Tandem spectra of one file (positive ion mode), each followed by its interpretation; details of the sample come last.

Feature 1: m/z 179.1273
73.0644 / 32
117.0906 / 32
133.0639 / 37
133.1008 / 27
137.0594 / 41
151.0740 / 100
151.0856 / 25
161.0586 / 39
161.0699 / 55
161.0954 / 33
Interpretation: Composition C8H19O4+; not identified further. RT = 2.7 min

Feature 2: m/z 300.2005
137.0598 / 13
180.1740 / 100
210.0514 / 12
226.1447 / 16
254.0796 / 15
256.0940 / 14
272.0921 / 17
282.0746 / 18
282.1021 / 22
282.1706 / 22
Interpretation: Best ion formula, uncertain: C12H30NO7+. A better scan would help confirm this. RT = 2.6 min

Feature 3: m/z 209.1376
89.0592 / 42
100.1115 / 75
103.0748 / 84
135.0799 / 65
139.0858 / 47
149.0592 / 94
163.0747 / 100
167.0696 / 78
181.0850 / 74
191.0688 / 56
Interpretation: Composition C9H21O5+; not identified further. RT = 2.6 min

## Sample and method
Source given for the study: environmental samples
Instrument: LTQ Orbitrap Elite
Preparation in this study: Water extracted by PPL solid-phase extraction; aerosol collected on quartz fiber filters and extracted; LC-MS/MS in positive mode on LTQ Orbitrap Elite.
This injection: method: LC-MS/MS positive mode, LTQ Orbitrap Elite; setting: coastal air; latitude and longitude as deposited: 32.58 N, 117.13 W; site: Imperial Beach; material: aerosol
Data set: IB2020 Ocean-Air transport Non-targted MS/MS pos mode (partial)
